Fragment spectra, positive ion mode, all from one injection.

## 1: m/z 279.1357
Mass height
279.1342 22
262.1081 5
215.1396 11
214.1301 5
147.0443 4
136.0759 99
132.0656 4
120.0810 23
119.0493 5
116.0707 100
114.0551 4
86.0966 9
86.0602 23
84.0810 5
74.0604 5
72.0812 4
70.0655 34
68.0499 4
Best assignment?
Tentatively tyrosyl-proline, NC(Cc1ccc(O)cc1)C(=O)N1CCCC1C(=O)O or a related isomer (C14H18N2O4, [M+H]+). Likely class: Carboxylic acids and derivatives. (p = 0.67). RT 1.1 min.
Candidates for C14H18N2O4 [M+H]+, with the chance of each: tyrosyl-proline, NC(Cc1ccc(O)cc1)C(=O)N1CCCC1C(=O)O: 0.67 | none of these: 0.33
Assigned peaks: 68.0499 C4H6N+ | 70.0655 C4H8N+ | 72.0812 C4H10N+ | 74.0604 C3H8NO+ | 84.0810 C5H10N+ | 86.0602 C4H8NO+ | 86.0966 C5H12N+ | 114.0551 C5H8NO2+ | 116.0707 C5H10NO2+ | 119.0493 C8H7O+ | 120.0810 C8H10N+ | 132.0656 C5H10NO3+ | 136.0759 C8H10NO+ | 147.0443 C9H7O2+ | 262.1081 C14H16NO4+ | 279.1342 precursor

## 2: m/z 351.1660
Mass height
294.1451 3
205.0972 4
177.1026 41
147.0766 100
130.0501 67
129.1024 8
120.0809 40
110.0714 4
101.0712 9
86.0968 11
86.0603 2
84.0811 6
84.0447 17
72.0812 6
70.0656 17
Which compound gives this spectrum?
Likely Gly-Phe-Gln, NCC(=O)NC(Cc1ccccc1)C(=O)NC(CCC(N)=O)C(=O)O or a close isomer (C16H22N4O5, [M+H]+). (p = 0.76). RT 1.2 min.
Candidates for C16H22N4O5 [M+H]+, with the chance of each: Gly-Phe-Gln, NCC(=O)NC(Cc1ccccc1)C(=O)NC(CCC(N)=O)C(=O)O: 0.76 | none of these: 0.24
Assigned peaks: 70.0656 C4H8N+ | 72.0812 C4H10N+ | 84.0447 C4H6NO+ | 84.0811 C5H10N+ | 86.0968 C5H12N+ | 101.0712 C4H9N2O+ | 120.0809 C8H10N+ | 129.1024 C6H13N2O+ | 130.0501 C5H8NO3+ | 147.0766 C5H11N2O3+ | 177.1026 C10H13N2O+

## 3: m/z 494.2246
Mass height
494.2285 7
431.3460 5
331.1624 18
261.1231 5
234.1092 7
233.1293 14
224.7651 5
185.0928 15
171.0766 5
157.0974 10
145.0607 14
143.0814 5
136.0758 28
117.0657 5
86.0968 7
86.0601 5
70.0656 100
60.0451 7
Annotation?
Likely CC(NC(=O)CNC(=O)C(CO)NC(=O)C1CCCN1C(=O)C(N)Cc1ccc(O)cc1)C(=O)O or a close isomer (C22H31N5O8, [M+H]+). Likely class: Polypeptides. (p = 0.73). RT 1.3 min.
Candidates for C22H31N5O8 [M+H]+, with the chance of each: CC(NC(=O)CNC(=O)C(CO)NC(=O)C1CCCN1C(=O)C(N)Cc1ccc(O)cc1)C(=O)O: 0.73 | none of these: 0.27
Assigned peaks: 60.0451 C2H6NO+ | 70.0656 C4H8N+ | 86.0601 C4H8NO+ | 86.0968 C5H12N+ | 117.0657 C4H9N2O2+ | 136.0758 C8H10NO+ | 143.0814 C6H11N2O2+ | 145.0607 C5H9N2O3+ | 157.0974 C7H13N2O2+ | 171.0766 C7H11N2O3+ | 185.0928 C8H13N2O3+ | 233.1293 C13H17N2O2+ | 234.1092 C8H16N3O5+ | 261.1231 C14H17N2O3+ | 331.1624 C13H23N4O6+ | 494.2285 precursor

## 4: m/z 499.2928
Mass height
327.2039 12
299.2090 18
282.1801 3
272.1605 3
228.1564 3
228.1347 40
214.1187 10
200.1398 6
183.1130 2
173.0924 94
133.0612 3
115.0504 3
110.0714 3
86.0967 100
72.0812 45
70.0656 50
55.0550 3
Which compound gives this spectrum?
By mass alone: 173.0924 C7H13N2O3+, 86.0967 C5H12N+, 72.0812 C4H10N+, 70.0656 C4H8N+. Tentative formulas, best first: C27H39N4O5+ (score 0.10, explains 93%). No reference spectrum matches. RT 3.6 min.

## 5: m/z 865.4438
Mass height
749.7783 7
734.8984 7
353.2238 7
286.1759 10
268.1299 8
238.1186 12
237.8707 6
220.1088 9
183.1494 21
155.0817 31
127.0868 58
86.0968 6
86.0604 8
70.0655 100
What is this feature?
By mass alone: 155.0817 C7H11N2O2+, 127.0868 C6H11N2O+, 86.0968 C5H12N+, 86.0604 C4H8NO+, 70.0655 C4H8N+. No confident formula. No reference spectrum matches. RT 3.7 min.

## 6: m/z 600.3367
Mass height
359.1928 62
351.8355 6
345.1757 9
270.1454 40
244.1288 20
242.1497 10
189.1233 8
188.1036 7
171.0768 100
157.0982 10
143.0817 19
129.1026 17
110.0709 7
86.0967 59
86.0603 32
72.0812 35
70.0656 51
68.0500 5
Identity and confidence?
Ion C26H46N7O9+, likely [M+H]+ of C26H45N7O9; structure open. (p = 0.89). RT 3.8 min.
Assigned peaks: 68.0500 C4H6N+ | 70.0656 C4H8N+ | 72.0812 C4H10N+ | 86.0603 C4H8NO+ | 86.0967 C5H12N+ | 110.0709 C5H8N3+ | 129.1026 C6H13N2O+ | 143.0817 C6H11N2O2+ | 157.0982 C7H13N2O2+ | 171.0768 C7H11N2O3+ | 188.1036 C7H14N3O3+ | 189.1233 C8H17N2O3+ | 242.1497 C11H20N3O3+ | 244.1288 C10H18N3O4+ | 270.1454 C12H20N3O4+ | 359.1928 C15H27N4O6+

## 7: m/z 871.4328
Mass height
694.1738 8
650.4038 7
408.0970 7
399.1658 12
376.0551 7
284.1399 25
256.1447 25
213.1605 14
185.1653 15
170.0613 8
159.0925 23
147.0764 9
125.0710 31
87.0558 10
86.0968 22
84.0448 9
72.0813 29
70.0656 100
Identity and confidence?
Ion C40H59N10O12+, likely [M+H]+ of C40H58N10O12; structure open. (p = 0.76). RT 5.1 min.
Assigned peaks: 70.0656 C4H8N+ | 72.0813 C4H10N+ | 84.0448 C4H6NO+ | 86.0968 C5H12N+ | 87.0558 C3H7N2O+ | 125.0710 C6H9N2O+ | 147.0764 C5H11N2O3+ | 159.0925 C10H11N2+ | 185.1653 C10H21N2O+ | 213.1605 C11H21N2O2+ | 256.1447 C15H18N3O+ | 284.1399 C16H18N3O2+

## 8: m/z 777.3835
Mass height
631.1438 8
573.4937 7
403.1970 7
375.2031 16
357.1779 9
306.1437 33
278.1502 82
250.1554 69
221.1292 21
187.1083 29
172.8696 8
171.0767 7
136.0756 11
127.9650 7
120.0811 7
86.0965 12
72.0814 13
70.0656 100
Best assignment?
By mass alone: 171.0767 C7H11N2O3+, 136.0756 C8H10NO+, 120.0811 C8H10N+, 86.0965 C5H12N+, 72.0814 C4H10N+, 70.0656 C4H8N+. No confident formula. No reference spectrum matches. RT 5.4 min.

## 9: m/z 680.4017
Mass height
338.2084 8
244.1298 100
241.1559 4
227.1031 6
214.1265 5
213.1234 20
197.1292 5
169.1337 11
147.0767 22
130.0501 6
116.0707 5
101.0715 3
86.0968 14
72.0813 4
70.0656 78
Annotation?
By mass alone: 169.1337 C9H17N2O+, 147.0767 C5H11N2O3+, 130.0501 C5H8NO3+, 116.0707 C5H10NO2+, 86.0968 C5H12N+, 70.0656 C4H8N+. No confident formula. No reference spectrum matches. RT 6.1 min.

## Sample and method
Source: Eubacterium ramulus
Mass spectrometer: Q Exactive
Run details: method: C18 reverse phase, positive mode, Q Exactive; medium: diluted BHI (5x) with added chemical compounds; time: 120 h; setting: anaerobic culture; extract: methanol-water (1:1)
Study: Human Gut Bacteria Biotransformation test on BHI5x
